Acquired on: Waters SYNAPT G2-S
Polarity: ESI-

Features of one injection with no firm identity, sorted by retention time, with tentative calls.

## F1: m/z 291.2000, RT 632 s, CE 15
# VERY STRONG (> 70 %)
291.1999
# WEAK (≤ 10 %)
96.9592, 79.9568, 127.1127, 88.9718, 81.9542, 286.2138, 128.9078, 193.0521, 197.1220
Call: Ion formula C15H31O3S-; adduct and structure open. This scan alone may not settle the call.

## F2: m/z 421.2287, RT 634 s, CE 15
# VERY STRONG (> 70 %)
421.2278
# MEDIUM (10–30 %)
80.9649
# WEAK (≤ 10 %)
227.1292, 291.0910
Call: [M-H]- of C20H38O7S; best candidate, uncertain: Docusate, CCCCC(CC)COC(=O)CC(C(=O)OCC(CC)CCCC)S(=O)(=O)O. Likely class: Fatty Acyls. (p = 0.52).
Possible structures for C20H38O7S [M-H]- (probability): Docusate, CCCCC(CC)COC(=O)CC(C(=O)OCC(CC)CCCC)S(=O)(=O)O: 52%; CC(COC(=O)CC(C(=O)OCC(C)CC(C)(C)C)S(=O)(=O)O)CC(C)(C)C: 9%; 1,4-dioctoxy-1,4-dioxobutane-2-sulfonic acid, CCCCCCCCOC(=O)CC(C(=O)OCCCCCCCC)S(=O)(=O)O: 7%; CC(C)CCCC(C)OC(=O)CC(C(=O)OC(C)CCCC(C)C)S(=O)(=O)O: 4%; 1,4-di(octan-4-yloxy)-1,4-dioxobutane-2-sulfonic acid, CCCCC(CCC)OC(=O)CC(C(=O)OC(CCC)CCCC)S(=O)(=O)O: 4%; none of these: 24%

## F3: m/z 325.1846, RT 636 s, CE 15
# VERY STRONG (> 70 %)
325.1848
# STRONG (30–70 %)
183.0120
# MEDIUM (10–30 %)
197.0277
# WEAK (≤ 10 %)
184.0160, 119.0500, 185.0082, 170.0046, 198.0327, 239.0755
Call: Fragments: 197.0277 C9H9O3S-, 183.0120 C8H7O3S-, 119.0500 C8H7O-. Tentatively 4-dodecan-6-ylbenzenesulfonic acid, CCCCCCC(CCCCC)c1ccc(S(=O)(=O)O)cc1 or a related isomer (C18H30O3S, [M-H]-). Likely class: Benzene and substituted derivatives. (p = 0.52).
Possible structures for C18H30O3S [M-H]- (probability): 4-dodecan-3-ylbenzenesulfonic acid, CCCCCCCCCC(CC)c1ccc(S(=O)(=O)O)cc1: 30%; 4-dodecan-2-ylbenzenesulfonic acid, CCCCCCCCCCC(C)c1ccc(S(=O)(=O)O)cc1: 9%; 4-dodecan-6-ylbenzenesulfonic acid, CCCCCCC(CCCCC)c1ccc(S(=O)(=O)O)cc1: 3%; 4-(4,6,8-trimethylnonan-3-yl)benzenesulfonic acid, CCC(c1ccc(S(=O)(=O)O)cc1)C(C)CC(C)CC(C)C: 3%; none of these: 55%

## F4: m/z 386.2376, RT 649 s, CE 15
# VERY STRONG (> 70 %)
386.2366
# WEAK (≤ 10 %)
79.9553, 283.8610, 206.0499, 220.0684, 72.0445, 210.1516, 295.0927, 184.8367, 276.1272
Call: Ion formula probably C20H36NO4S-. This scan alone may not settle the call.

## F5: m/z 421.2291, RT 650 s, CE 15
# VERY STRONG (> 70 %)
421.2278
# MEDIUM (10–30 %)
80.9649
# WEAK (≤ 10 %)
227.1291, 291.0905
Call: Peaks explained: 291.0905 C12H19O6S-, 227.1291 C12H19O4-, 80.9649 HO3S-. [M-H]- of C20H38O7S; best candidate, uncertain: Docusate, CCCCC(CC)COC(=O)CC(C(=O)OCC(CC)CCCC)S(=O)(=O)O. (p = 0.52).
Possible structures for C20H38O7S [M-H]- (probability): Docusate, CCCCC(CC)COC(=O)CC(C(=O)OCC(CC)CCCC)S(=O)(=O)O: 52%; CC(COC(=O)CC(C(=O)OCC(C)CC(C)(C)C)S(=O)(=O)O)CC(C)(C)C: 9%; 1,4-dioctoxy-1,4-dioxobutane-2-sulfonic acid, CCCCCCCCOC(=O)CC(C(=O)OCCCCCCCC)S(=O)(=O)O: 7%; CC(C)CCCC(C)OC(=O)CC(C(=O)OC(C)CCCC(C)C)S(=O)(=O)O: 4%; 1,4-di(octan-4-yloxy)-1,4-dioxobutane-2-sulfonic acid, CCCCC(CCC)OC(=O)CC(C(=O)OC(CCC)CCCC)S(=O)(=O)O: 4%; none of these: 24%

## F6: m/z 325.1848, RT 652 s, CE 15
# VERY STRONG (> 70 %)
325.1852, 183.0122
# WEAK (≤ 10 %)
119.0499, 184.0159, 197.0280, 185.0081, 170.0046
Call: Assigned ions: 197.0280 C9H9O3S-, 183.0122 C8H7O3S-, 119.0499 C8H7O-. Tentatively 4-dodecan-6-ylbenzenesulfonic acid, CCCCCCC(CCCCC)c1ccc(S(=O)(=O)O)cc1 or a related isomer (C18H30O3S, [M-H]-). Likely class: Benzene and substituted derivatives. (p = 0.52).
Possible structures for C18H30O3S [M-H]- (probability): 4-dodecan-3-ylbenzenesulfonic acid, CCCCCCCCCC(CC)c1ccc(S(=O)(=O)O)cc1: 30%; 4-dodecan-2-ylbenzenesulfonic acid, CCCCCCCCCCC(C)c1ccc(S(=O)(=O)O)cc1: 9%; 4-dodecan-6-ylbenzenesulfonic acid, CCCCCCC(CCCCC)c1ccc(S(=O)(=O)O)cc1: 3%; 4-(4,6,8-trimethylnonan-3-yl)benzenesulfonic acid, CCC(c1ccc(S(=O)(=O)O)cc1)C(C)CC(C)CC(C)C: 3%; none of these: 55%

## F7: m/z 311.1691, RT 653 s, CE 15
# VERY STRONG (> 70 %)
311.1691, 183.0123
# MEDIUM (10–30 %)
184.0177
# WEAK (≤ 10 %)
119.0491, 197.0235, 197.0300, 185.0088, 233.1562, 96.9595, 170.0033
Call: Ion C17H27O3S-, likely [M-H]- of C17H28O3S; structure open. Likely class: Benzene and substituted derivatives. This scan alone may not settle the call. (p = 0.93).
Possible structures for C17H28O3S [M-H]- (probability): 4-undecan-3-ylbenzenesulfonic acid, CCCCCCCCC(CC)c1ccc(S(=O)(=O)O)cc1: 5%; 4-undecan-6-ylbenzenesulfonic acid, CCCCCC(CCCCC)c1ccc(S(=O)(=O)O)cc1: 4%; C11-LAS, CCCCCCC(CCCC)c1ccc(S(=O)(=O)O)cc1: 3%; 4-undecan-4-ylbenzenesulfonic acid, CCCCCCCC(CCC)c1ccc(S(=O)(=O)O)cc1 (in silico): 3%; none of these: 85%

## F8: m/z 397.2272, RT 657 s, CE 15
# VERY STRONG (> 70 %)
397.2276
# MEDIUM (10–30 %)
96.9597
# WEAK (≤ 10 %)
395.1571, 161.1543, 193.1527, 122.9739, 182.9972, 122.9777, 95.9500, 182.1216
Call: Assigned ions: 161.1543 C9H21O2-, 96.9597 HO4S-. Ion formula probably C18H37O7S-. (p = 0.68).
Possible structures for C18H38O7S [M-H]- (probability): 2-[2-(2-dodecoxyethoxy)ethoxy]ethyl hydrogen sulfate, CCCCCCCCCCCCOCCOCCOCCOS(=O)(=O)O: 19%; 1-[1-(1-dodecoxyethoxy)ethoxy]ethyl hydrogen sulfate, CCCCCCCCCCCCOC(C)OC(C)OC(C)OS(=O)(=O)O: 11%; 12,12,12-triethoxydodecyl hydrogen sulfate, CCOC(CCCCCCCCCCCOS(=O)(=O)O)(OCC)OCC: 4%; 1-[1-(2-dodecoxyethoxy)ethoxy]ethyl hydrogen sulfate, CCCCCCCCCCCCOCCOC(C)OC(C)OS(=O)(=O)O: 4%; CC(C)CC(C)CC(CC(C)C)OCCOCCOCCOS(=O)(=O)O (in silico): 3%; none of these: 59%

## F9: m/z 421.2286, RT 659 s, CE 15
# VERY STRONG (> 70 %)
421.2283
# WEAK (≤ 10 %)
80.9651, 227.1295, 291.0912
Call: [M-H]- of C20H38O7S; best candidate, uncertain: Docusate, CCCCC(CC)COC(=O)CC(C(=O)OCC(CC)CCCC)S(=O)(=O)O. (p = 0.52).
Possible structures for C20H38O7S [M-H]- (probability): Docusate, CCCCC(CC)COC(=O)CC(C(=O)OCC(CC)CCCC)S(=O)(=O)O: 52%; CC(COC(=O)CC(C(=O)OCC(C)CC(C)(C)C)S(=O)(=O)O)CC(C)(C)C: 9%; 1,4-dioctoxy-1,4-dioxobutane-2-sulfonic acid, CCCCCCCCOC(=O)CC(C(=O)OCCCCCCCC)S(=O)(=O)O: 7%; CC(C)CCCC(C)OC(=O)CC(C(=O)OC(C)CCCC(C)C)S(=O)(=O)O: 4%; 1,4-di(octan-4-yloxy)-1,4-dioxobutane-2-sulfonic acid, CCCCC(CCC)OC(=O)CC(C(=O)OC(CCC)CCCC)S(=O)(=O)O: 4%; none of these: 24%

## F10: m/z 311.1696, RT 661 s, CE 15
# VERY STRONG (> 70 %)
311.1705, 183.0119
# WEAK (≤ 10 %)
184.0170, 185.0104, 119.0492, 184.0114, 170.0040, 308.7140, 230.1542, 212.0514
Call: Ion C17H27O3S-, likely [M-H]- of C17H28O3S; structure open. Likely class: Benzene and substituted derivatives. This scan alone may not settle the call. (p = 0.93).
Possible structures for C17H28O3S [M-H]- (probability): 4-undecan-3-ylbenzenesulfonic acid, CCCCCCCCC(CC)c1ccc(S(=O)(=O)O)cc1: 12%; 4-undecan-6-ylbenzenesulfonic acid, CCCCCC(CCCCC)c1ccc(S(=O)(=O)O)cc1: 10%; C11-LAS, CCCCCCC(CCCC)c1ccc(S(=O)(=O)O)cc1: 6%; 4-undecan-2-ylbenzenesulfonic acid, CCCCCCCCCC(C)c1ccc(S(=O)(=O)O)cc1: 6%; none of these: 66%

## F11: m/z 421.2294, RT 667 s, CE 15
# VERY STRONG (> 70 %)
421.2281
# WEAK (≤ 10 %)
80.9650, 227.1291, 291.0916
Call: Fragments: 291.0916 C12H19O6S-, 227.1291 C12H19O4-, 80.9650 HO3S-. [M-H]- of C20H38O7S; best candidate, uncertain: Docusate, CCCCC(CC)COC(=O)CC(C(=O)OCC(CC)CCCC)S(=O)(=O)O. Likely class: Fatty Acyls. (p = 0.52).
Possible structures for C20H38O7S [M-H]- (probability): Docusate, CCCCC(CC)COC(=O)CC(C(=O)OCC(CC)CCCC)S(=O)(=O)O: 52%; CC(COC(=O)CC(C(=O)OCC(C)CC(C)(C)C)S(=O)(=O)O)CC(C)(C)C: 9%; 1,4-dioctoxy-1,4-dioxobutane-2-sulfonic acid, CCCCCCCCOC(=O)CC(C(=O)OCCCCCCCC)S(=O)(=O)O: 7%; CC(C)CCCC(C)OC(=O)CC(C(=O)OC(C)CCCC(C)C)S(=O)(=O)O: 4%; 1,4-di(octan-4-yloxy)-1,4-dioxobutane-2-sulfonic acid, CCCCC(CCC)OC(=O)CC(C(=O)OC(CCC)CCCC)S(=O)(=O)O: 4%; none of these: 24%

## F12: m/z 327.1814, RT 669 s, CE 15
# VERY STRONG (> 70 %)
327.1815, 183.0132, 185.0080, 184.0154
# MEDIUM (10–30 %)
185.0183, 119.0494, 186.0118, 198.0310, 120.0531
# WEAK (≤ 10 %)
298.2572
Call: Ion formula probably C18H29O3S-. What was isolated is the M+2 isotope of that ion. The spectrum may be mixed.

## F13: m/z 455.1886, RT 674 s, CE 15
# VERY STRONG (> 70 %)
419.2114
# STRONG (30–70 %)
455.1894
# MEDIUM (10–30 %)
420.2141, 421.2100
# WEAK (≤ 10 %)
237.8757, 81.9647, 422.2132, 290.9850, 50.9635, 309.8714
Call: Neutral losses: HCl to 419.2114. Candidate ion formulas, none certain: C23H33Cl2N2O3-, score 0.17. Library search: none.

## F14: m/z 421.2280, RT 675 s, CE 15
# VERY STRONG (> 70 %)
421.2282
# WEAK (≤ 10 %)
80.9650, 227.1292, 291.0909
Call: Assigned ions: 227.1292 C12H19O4-, 80.9650 HO3S-. [M-H]- of C20H38O7S; best candidate, uncertain: Docusate, CCCCC(CC)COC(=O)CC(C(=O)OCC(CC)CCCC)S(=O)(=O)O. Likely class: Fatty Acyls. (p = 0.52).
Possible structures for C20H38O7S [M-H]- (probability): Docusate, CCCCC(CC)COC(=O)CC(C(=O)OCC(CC)CCCC)S(=O)(=O)O: 52%; CC(COC(=O)CC(C(=O)OCC(C)CC(C)(C)C)S(=O)(=O)O)CC(C)(C)C: 9%; 1,4-dioctoxy-1,4-dioxobutane-2-sulfonic acid, CCCCCCCCOC(=O)CC(C(=O)OCCCCCCCC)S(=O)(=O)O: 7%; CC(C)CCCC(C)OC(=O)CC(C(=O)OC(C)CCCC(C)C)S(=O)(=O)O: 4%; 1,4-di(octan-4-yloxy)-1,4-dioxobutane-2-sulfonic acid, CCCCC(CCC)OC(=O)CC(C(=O)OC(CCC)CCCC)S(=O)(=O)O: 4%; none of these: 24%

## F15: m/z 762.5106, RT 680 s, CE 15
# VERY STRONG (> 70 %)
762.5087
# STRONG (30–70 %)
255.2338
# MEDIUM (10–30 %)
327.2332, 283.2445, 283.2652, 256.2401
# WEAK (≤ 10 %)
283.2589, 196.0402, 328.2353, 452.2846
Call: Assigned ions: 327.2332 C22H31O2-, 255.2338 C16H31O2-. Ion C43H73NO8P-, likely [M-H]- of C43H74NO8P; structure open. (p = 0.99)
